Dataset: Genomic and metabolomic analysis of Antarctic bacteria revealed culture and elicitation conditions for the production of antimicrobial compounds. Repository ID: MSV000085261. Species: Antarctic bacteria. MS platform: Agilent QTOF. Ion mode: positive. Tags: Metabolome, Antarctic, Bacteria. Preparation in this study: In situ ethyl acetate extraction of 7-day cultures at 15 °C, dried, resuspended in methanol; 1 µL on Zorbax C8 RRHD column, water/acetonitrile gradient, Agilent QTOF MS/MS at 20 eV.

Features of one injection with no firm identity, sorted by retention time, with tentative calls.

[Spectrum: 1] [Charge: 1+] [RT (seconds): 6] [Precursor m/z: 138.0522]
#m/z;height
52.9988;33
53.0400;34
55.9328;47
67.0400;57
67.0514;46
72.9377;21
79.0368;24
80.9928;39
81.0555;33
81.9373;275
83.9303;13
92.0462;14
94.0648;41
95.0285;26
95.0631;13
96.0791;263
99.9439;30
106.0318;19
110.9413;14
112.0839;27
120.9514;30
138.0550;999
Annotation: Ion formula probably C7H8NO2+.

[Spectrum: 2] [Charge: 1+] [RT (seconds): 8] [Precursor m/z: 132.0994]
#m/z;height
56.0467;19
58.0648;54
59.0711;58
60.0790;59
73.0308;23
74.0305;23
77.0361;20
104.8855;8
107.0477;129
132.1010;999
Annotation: Fragments with one fitting formula: 60.0790 C3H10N+, 58.0648 C3H8N+. Formula: undetermined. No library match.

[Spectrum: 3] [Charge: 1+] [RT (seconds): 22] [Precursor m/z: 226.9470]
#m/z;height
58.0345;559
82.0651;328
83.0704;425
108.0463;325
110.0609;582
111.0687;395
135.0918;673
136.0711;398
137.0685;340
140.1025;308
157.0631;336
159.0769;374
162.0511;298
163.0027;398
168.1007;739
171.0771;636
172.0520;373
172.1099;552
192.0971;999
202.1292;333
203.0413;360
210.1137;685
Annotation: Formula: undetermined. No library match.

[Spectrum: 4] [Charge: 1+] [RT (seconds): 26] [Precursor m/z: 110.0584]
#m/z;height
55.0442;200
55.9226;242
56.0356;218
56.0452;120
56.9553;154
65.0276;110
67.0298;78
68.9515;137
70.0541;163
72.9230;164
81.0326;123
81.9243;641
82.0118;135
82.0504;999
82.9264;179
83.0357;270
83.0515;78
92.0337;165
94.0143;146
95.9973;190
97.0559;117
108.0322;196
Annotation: Composition C6H8NO+; not identified further. This scan alone may not settle the call.

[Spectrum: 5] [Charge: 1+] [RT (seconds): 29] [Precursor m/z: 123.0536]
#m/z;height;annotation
50.0021;46;C3N+
51.0119;316;
52.0061;95;
52.0192;170;C3H2N+
53.0270;999;
54.0295;85;
55.9237;38;
78.0219;498;
79.0270;38;
80.0369;561;
81.0323;59;C5H5O+
81.0415;144;
82.0374;43;
Annotation: Ion formula probably C6H7N2O+. This scan alone may not settle the call.
Possible structures for C6H6N2O [M+H]+ (probability): 2-Acetylpyrazine, CC(=O)c1cnccn1, p=0.08; 3-methyl-1H-pyrrolo[3,4-c][1,2]oxazole, Cc1o[nH]c2cncc1-2, p=0.03; other, p=0.89

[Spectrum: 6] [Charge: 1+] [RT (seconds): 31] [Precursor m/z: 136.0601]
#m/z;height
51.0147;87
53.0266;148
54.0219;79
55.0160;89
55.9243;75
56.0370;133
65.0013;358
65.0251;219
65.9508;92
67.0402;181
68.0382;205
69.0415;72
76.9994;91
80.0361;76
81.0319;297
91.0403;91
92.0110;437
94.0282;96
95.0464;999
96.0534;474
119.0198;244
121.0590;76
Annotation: Ion formula probably C5H6N5+. This scan alone may not settle the call.

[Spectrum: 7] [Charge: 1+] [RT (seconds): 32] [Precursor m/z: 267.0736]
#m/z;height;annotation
100.0595;222;
105.0539;539;C4H9O3+
106.9681;454;C2N2NaS+
110.0331;172;
124.0636;579;
126.0356;513;
134.0389;174;
176.0372;568;C6H10NO3S+
178.1073;180;
179.1337;190;
183.1051;272;
188.0233;124;
203.0617;999;C9H12N2NaS+
205.0858;234;
209.0402;188;
211.1263;147;
222.0878;426;
223.0468;181;
225.0190;173;
237.1094;232;
239.0647;211;
249.1024;190;
Annotation: Ion formula probably C10H16N2NaO3S+. This scan alone may not settle the call.
Possible structures for C10H16N2O3S [M+Na]+ (probability): Cyclo(L-Pro-OMet), C[S+]([O-])CCC1NC(=O)C2CCCN2C1=O, p=0.22; other, p=0.78

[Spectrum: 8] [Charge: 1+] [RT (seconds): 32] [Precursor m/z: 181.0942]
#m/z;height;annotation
121.0509;999;
122.0540;84;
126.0559;43;C6H8NO2+
127.0705;38;
140.9984;33;
Annotation: Ion formula probably C7H14N2NaO2+. Another ion of the same compound would help confirm this.

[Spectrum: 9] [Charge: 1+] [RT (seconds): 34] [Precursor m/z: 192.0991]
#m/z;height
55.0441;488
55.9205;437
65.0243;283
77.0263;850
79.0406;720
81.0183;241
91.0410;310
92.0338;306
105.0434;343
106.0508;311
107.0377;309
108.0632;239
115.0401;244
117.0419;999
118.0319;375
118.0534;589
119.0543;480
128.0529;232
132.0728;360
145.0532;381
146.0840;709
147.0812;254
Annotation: Formula: undetermined. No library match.

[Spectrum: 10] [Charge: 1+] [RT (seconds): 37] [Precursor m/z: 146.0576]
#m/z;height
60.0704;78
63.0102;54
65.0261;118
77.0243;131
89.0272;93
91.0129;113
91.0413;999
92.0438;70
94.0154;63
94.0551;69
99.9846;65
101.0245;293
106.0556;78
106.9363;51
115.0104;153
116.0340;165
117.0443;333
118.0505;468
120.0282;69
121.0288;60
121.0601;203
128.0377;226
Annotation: Ion formula probably C7H9NNaO+. Another ion of the same compound would help confirm this.

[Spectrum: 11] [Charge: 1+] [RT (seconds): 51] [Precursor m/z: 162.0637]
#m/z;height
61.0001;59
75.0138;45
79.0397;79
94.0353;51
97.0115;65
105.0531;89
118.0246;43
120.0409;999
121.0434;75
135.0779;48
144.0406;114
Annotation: Ion formula probably C8H8N3O+. This scan alone may not settle the call.

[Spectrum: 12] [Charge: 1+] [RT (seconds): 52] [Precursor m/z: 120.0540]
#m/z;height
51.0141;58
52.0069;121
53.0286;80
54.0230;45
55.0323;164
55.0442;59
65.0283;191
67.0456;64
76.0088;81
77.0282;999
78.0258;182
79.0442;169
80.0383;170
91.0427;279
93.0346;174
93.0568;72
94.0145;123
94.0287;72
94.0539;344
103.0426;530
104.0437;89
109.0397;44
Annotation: Composition C6H6N3+; not identified further. This scan alone may not settle the call.

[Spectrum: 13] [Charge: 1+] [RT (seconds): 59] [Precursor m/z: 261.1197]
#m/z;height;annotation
70.0544;999;
71.0542;44;
98.0466;252;
107.0367;708;
108.0404;102;
110.0492;62;
113.0582;142;C6H9O2+
119.0333;72;
122.0424;77;
136.0614;887;
137.0638;113;
138.0256;42;
147.0359;128;
148.0585;39;
155.0643;231;
178.9916;60;
188.0925;220;
189.0988;92;
227.0107;57;
233.1130;55;
244.0782;48;
245.0686;55;
Annotation: Composition C14H17N2O3+; not identified further. This scan alone may not settle the call.

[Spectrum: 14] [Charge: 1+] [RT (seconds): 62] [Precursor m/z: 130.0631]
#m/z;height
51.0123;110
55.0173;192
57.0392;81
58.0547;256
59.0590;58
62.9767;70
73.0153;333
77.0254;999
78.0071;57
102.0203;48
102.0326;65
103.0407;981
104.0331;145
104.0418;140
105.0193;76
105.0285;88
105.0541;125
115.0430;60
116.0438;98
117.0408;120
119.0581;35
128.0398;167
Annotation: Fragments with one fitting formula: 55.0173 C3H3O+. Formula: undetermined. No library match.

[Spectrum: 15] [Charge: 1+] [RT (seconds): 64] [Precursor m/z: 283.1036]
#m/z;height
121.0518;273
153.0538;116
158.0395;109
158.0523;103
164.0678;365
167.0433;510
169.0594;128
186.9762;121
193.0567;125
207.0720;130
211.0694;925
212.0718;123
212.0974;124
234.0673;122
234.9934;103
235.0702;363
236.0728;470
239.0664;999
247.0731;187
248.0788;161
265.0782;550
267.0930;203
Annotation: Ion formula probably C16H15N2O3+. This scan alone may not settle the call.

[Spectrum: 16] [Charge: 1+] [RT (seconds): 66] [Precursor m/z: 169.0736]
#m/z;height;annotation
53.0275;151;
55.0436;97;
56.9523;86;
77.0245;107;
78.0091;98;
89.0252;85;
90.0342;128;C6H4N+
97.0732;133;
101.0254;80;
109.9915;69;
113.0206;69;
115.0406;999;
116.0357;348;
116.0439;310;
117.0404;138;
128.0427;97;
129.0571;68;
140.0327;113;
141.0391;139;
144.0637;54;
155.0363;157;
157.0581;158;
Annotation: Likely formula C11H8N2 ([M+H]+, ion C11H9N2+). This scan alone may not settle the call.
Possible structures for C11H8N2 [M+H]+ (probability): Norharman, c1ccc2c(c1)[nH]c1cnccc12, p=0.35; 5-Carboline, c1ccc2c(c1)[nH]c1ccncc12, p=0.04; Carboline, c1ccc2c(c1)[nH]c1ncccc12, p=0.04; N#CC1C2=CC=NC2=CC2=CCC21, p=0.03; other, p=0.54

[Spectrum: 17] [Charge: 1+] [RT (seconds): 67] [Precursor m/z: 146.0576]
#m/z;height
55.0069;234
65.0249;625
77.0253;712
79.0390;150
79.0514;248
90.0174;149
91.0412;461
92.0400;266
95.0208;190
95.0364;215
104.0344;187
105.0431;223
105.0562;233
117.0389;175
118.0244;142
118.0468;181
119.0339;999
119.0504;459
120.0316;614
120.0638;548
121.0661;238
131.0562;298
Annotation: Ion formula probably C7H9NNaO+. This scan alone may not settle the call.

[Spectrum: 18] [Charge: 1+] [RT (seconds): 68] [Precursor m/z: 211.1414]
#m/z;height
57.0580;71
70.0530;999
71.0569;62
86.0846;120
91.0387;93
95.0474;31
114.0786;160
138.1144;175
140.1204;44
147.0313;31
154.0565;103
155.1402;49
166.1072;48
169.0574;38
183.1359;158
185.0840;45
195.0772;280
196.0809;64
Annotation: Likely formula C11H18N2O2 ([M+H]+, ion C11H19N2O2+). This scan alone may not settle the call.

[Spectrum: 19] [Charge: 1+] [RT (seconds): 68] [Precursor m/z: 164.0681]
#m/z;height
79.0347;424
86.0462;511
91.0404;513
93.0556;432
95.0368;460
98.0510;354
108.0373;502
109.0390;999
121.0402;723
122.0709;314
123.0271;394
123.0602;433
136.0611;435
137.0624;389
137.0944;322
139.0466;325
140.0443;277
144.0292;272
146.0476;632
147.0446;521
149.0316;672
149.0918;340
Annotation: Ion formula probably C9H10NO2+. This scan alone may not settle the call.

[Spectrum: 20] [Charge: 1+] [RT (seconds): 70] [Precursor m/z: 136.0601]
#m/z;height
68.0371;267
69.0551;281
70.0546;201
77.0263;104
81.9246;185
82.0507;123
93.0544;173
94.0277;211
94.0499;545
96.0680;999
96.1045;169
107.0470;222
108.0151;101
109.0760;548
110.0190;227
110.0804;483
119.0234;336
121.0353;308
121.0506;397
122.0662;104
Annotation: Ion formula probably C5H6N5+. This scan alone may not settle the call.

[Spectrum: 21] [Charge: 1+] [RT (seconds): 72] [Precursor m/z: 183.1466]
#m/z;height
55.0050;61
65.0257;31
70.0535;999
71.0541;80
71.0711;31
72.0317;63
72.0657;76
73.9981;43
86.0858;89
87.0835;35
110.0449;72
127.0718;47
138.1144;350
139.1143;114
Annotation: Likely formula C10H18N2O ([M+H]+, ion C10H19N2O+). This scan alone may not settle the call.

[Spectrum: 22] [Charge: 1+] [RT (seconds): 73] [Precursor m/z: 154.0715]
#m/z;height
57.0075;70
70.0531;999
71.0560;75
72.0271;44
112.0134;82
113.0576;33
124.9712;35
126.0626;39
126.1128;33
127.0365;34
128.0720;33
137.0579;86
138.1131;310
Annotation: Ion formula probably C5H8N5O+. Another ion of the same compound would help confirm this.
